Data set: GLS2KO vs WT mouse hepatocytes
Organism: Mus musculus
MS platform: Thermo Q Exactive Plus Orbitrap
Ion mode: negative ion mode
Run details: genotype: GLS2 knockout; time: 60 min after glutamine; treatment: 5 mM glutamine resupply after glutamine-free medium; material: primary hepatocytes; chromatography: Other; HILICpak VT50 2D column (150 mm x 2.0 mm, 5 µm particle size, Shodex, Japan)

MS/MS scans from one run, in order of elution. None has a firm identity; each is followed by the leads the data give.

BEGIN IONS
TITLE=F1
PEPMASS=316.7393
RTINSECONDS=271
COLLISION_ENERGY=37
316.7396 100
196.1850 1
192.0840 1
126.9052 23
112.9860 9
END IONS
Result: Likely inorganic or metal-containing ion.

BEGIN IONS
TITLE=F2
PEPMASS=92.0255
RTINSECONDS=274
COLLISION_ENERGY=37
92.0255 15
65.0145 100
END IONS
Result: Ion C4H2N3-, likely [M-H]- of C4H3N3; structure open.
Peak assignments: 65.0145 C3HN2- loss of HCN | 92.0255 precursor
Ranked candidates for C4H3N3 [M-H]-: 2-(aminomethylidene)propanedinitrile, N#CC(C#N)=CN, p=0.29 | 2-aminobut-2-enedinitrile, N#CC=C(N)C#N, p=0.05 | 1H-pyrazole-4-carbonitrile, N#Cc1cn[nH]c1, p=0.04 | other, p=0.62

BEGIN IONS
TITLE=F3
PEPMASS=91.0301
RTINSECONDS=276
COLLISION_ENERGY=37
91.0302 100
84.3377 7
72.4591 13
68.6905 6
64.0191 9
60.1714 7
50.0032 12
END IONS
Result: Ion C5H3N2-, likely [M-H]- of C5H4N2; structure open. The spectrum may be mixed.

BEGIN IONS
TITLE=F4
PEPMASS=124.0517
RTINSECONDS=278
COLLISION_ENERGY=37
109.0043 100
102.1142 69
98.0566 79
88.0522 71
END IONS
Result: Ion formula probably C5H6N3O-. Much of the strong signal is not assigned to this ion.

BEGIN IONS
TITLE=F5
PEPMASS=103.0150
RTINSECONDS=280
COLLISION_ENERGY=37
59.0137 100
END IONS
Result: Ion C2H3N2O3-, likely [M-H]- of C2H4N2O3; structure open. The spectrum may be mixed.

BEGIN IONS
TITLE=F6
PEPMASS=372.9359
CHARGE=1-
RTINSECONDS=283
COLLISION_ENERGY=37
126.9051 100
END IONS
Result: Likely inorganic or metal-containing ion.

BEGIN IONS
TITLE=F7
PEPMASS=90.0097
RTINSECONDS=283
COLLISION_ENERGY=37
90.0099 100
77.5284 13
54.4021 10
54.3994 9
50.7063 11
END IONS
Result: Composition C4N3-; not identified further. This ion alone may not settle the call.

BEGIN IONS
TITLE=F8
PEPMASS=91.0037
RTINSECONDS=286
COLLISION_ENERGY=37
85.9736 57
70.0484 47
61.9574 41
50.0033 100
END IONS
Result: Ion formula probably C2H3O4-.
